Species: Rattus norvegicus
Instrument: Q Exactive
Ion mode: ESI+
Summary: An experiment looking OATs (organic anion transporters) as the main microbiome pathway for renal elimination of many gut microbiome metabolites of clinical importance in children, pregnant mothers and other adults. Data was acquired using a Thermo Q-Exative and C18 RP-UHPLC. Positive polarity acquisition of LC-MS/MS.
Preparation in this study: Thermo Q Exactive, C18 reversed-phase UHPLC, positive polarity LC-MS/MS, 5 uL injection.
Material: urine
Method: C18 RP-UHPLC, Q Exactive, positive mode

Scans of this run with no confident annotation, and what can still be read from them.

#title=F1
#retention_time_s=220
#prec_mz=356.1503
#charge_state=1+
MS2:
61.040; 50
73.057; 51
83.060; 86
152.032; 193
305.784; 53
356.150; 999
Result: Ion formula C15H27NNaO5S+; adduct and structure open. This ion alone may not settle the call.

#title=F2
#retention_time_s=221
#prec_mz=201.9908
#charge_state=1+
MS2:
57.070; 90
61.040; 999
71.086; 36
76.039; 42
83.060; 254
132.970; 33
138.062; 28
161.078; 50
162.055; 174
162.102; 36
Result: Unknown.

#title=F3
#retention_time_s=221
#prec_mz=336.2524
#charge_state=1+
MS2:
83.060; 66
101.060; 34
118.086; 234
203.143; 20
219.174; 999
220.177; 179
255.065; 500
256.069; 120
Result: By mass alone: 118.086 C5H12NO2+, 83.060 C4H7N2+.

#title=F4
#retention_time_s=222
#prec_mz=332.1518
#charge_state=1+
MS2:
76.022; 91 = C2H6NS+
107.085; 50 = C8H11+
109.101; 174 = C8H13+
118.032; 92 = C4H8NOS+
122.027; 999 = C3H8NO2S+
123.030; 57
133.101; 68 = C10H13+ (loss of C5H13NO5S)
146.027; 92 = C5H8NO2S+ (loss of C10H18O3)
164.038; 563 = C5H10NO3S+ (loss of C10H16O2)
165.041; 51
Result: Ion C15H26NO5S+, likely [M+H]+ of C15H25NO5S; structure open.

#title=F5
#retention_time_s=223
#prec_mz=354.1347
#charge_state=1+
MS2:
83.061; 45
152.032; 60 = C5H7NNaO3+
167.846; 25
186.019; 323
308.899; 33
312.120; 50
354.134; 999 = precursor
Result: Ion C15H25NNaO5S+, likely [M+Na]+ of C15H25NO5S; structure open. This ion alone may not settle the call.

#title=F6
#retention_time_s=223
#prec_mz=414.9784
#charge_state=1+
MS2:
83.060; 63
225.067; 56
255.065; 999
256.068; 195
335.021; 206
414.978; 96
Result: Neutral losses: SO3 to 335.021. By mass alone: 83.060 C4H7N2+.

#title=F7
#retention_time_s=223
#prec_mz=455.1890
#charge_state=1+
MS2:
61.040; 40
124.122; 26
208.149; 34
255.065; 362
279.156; 999 = C14H24NaO4+ (loss of C6H8O6)
280.159; 199
335.022; 139
414.981; 110
443.146; 27
455.188; 38 = precursor
Result: Tentative composition C20H32NaO10+.

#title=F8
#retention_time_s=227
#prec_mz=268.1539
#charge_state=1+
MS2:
208.133; 999 = C12H18NO2+ (loss of C2H4O2)
209.137; 159
228.232; 42
250.144; 271 = C14H20NO3+ (loss of H2O)
251.148; 48
268.153; 96 = precursor
Result: Tentative composition C14H22NO4+.

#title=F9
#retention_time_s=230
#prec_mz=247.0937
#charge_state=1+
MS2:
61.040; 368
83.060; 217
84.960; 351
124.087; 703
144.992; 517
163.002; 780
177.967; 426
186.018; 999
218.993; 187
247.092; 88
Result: Ion formula C12H16NaO4+; adduct and structure open. This ion alone may not settle the call. Some main peaks are unassigned, so the spectrum may be mixed.

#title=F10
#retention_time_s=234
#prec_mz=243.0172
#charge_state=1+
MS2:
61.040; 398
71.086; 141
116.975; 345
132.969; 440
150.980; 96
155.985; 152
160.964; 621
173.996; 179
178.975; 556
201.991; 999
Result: Reads as inorganic or metal-containing ion.

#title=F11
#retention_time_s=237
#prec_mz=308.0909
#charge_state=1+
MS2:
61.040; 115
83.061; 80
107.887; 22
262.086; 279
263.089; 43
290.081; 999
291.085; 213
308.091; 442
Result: Neutral losses: H2O to 290.081, CH2O2 to 262.086. Tentative formulas, best first: C10H18N3O6S+, score 0.64; C13H15ClN5O2+, score 0.35. Top candidate: [M+H]+ of C10H17N3O6S. If C10H18N3O6S+: peaks explained: 290.081 C10H16N3O5S+, 262.086 C9H16N3O4S+, 83.061 C4H7N2+.

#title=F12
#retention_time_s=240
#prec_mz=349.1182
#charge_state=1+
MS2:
61.040; 20
83.060; 40
97.101; 22
246.091; 100 = C17H12NO+ (loss of C3H5NO3)
257.918; 20
274.086; 999 = C18H12NO2+ (loss of C2H5NO2)
275.089; 149
349.118; 116 = precursor
Result: Tentative composition C20H17N2O4+.
Possible structures for C20H16N2O4 [M+H]+ (probability): O=C(O)CNCCn1c2c(c3ccccc3c1=O)C(=O)c1ccccc1-2 (in silico) 0.07; O=C(O)CNC(=O)c1ccc(N=Cc2c(O)ccc3ccccc23)cc1 0.07; other 0.86

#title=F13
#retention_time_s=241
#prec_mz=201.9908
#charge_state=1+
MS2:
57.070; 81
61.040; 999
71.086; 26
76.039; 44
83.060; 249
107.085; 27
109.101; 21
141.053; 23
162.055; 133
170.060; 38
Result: Reads as inorganic or metal-containing ion. A better scan would help confirm this.

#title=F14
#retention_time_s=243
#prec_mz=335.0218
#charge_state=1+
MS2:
90.977; 45
93.031; 21
153.128; 23
202.026; 22
255.065; 999 = C15H11O4+ (loss of SO3)
256.068; 152
303.100; 24
317.848; 26
335.019; 165 = precursor
Result: Ion C15H11O7S+, likely [M+H]+ of C15H10O7S; structure open.

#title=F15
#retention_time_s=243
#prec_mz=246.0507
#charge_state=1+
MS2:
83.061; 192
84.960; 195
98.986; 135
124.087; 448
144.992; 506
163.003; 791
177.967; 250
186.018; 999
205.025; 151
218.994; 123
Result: By mass alone: 83.061 C4H7N2+.

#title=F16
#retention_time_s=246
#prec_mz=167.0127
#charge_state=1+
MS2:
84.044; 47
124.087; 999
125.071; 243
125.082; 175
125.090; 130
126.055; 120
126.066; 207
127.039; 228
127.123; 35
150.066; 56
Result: Reads as iron adduct ion (FeC5H12ONa+). A better scan would help confirm this.

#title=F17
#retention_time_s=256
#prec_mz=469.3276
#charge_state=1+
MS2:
61.040; 80
85.032; 31
110.849; 30
217.909; 40
319.242; 65 = C24H31+ (loss of CH14N2O6)
355.263; 999 = C24H35O2+ (loss of CH10N2O4)
356.267; 236
373.273; 358 = C24H37O3+ (loss of CH8N2O3)
374.280; 61
444.715; 40
Result: Ion C25H45N2O6+, likely [M+NH4]+ of C25H41NO6; structure open. A better scan would help confirm this.
Possible structures for C25H41NO6 [M+NH4]+ (probability): CC(CCC(=O)O)C1CCC2C3C(O)CC4CC(OC(N)=O)CCC4(C)C3CC(O)C12C (in silico) 0.16; other 0.84

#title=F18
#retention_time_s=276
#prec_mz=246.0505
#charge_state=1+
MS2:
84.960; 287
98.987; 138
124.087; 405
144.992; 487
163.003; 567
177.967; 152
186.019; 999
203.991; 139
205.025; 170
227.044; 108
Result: No annotation.

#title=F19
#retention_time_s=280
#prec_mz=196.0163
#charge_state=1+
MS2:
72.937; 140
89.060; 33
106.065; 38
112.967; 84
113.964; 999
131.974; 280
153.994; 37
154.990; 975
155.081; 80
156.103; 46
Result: Reads as inorganic or metal-containing ion.

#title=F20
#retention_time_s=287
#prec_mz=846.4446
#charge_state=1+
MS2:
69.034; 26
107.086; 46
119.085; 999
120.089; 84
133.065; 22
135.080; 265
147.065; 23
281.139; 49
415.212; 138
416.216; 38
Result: By mass alone: 135.080 C9H11O+, 119.085 C9H11+.

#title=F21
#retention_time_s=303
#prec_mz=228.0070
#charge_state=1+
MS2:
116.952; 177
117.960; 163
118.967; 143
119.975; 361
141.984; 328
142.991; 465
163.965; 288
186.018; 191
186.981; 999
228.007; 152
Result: Reads as inorganic or metal-containing ion.

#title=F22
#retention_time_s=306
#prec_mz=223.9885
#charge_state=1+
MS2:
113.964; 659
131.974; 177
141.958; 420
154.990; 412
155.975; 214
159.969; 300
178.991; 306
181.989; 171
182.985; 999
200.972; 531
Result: Reads as inorganic or metal-containing ion.

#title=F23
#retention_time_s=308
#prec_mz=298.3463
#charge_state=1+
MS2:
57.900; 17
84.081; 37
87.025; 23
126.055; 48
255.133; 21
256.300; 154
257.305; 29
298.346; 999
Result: Ion formula C20H44N+; adduct and structure open.

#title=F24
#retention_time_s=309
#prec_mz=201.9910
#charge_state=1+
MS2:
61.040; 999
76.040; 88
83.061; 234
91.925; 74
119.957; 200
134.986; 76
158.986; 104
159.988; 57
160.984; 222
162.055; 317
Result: Neutral losses: HNCO to 158.986.

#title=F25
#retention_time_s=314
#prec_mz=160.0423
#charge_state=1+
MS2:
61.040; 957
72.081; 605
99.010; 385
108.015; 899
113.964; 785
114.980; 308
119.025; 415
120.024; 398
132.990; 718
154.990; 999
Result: By mass alone: 72.081 C4H10N+.

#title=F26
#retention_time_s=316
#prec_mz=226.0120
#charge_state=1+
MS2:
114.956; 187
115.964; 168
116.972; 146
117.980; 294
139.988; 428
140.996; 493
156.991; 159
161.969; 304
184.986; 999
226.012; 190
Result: Reads as inorganic or metal-containing ion.

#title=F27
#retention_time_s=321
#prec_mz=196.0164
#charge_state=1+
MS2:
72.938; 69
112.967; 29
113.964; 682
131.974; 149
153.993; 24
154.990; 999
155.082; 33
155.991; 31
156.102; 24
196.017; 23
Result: Reads as inorganic or metal-containing ion.

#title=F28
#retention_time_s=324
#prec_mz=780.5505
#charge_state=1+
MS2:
67.055; 56 = C5H7+
81.070; 76 = C6H9+
86.096; 398 = C5H12N+
95.085; 50 = C7H11+
109.101; 49 = C8H13+
146.982; 999 = C2H5NaO4P+
188.008; 144 = C4H8NNaO4P+
597.485; 193
598.482; 51
721.481; 53 = C39H71NaO8P+ (loss of C3H9N)
Result: Ion C42H80NNaO8P+, likely [M+Na]+ of C42H80NO8P; structure open. Class: Glycerophospholipids.

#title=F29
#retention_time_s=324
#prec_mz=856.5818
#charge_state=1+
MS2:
57.070; 55 = C4H9+
71.086; 62 = C5H11+
86.097; 740 = C5H12N+
91.054; 62 = C7H7+
146.982; 999 = C2H5NaO4P+
189.245; 63
301.766; 56
634.368; 71
673.513; 139
674.517; 79
Result: Likely the lipid PC 40:6 (C48H84NO8P, [M+Na]+).

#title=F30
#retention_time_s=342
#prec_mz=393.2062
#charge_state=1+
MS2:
57.070; 331 = C4H9+
59.991; 48 = CH2NS+
62.922; 45
95.018; 51
116.053; 610 = C5H10NS+
172.115; 999 = C9H18NS+
173.119; 90
204.088; 120 = C9H18NS2+ (loss of C9H19NOS)
271.704; 46
Result: Ion C18H37N2OS3+, likely [M+H]+ of C18H36N2OS3; structure open.
Possible structures for C18H36N2OS3 [M+H]+ (probability): CCCCN(CCCC)C(=O)SSC(=S)N(CCCC)CCCC (in silico) 0.16; CCCCN(CCCC)C(=S)S(=O)C(=S)N(CCCC)CCCC (in silico) 0.03; other 0.81

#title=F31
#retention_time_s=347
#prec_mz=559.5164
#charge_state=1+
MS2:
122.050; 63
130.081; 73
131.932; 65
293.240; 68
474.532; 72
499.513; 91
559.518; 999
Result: Tentative composition C34H68N2NaO2+. This ion alone may not settle the call.
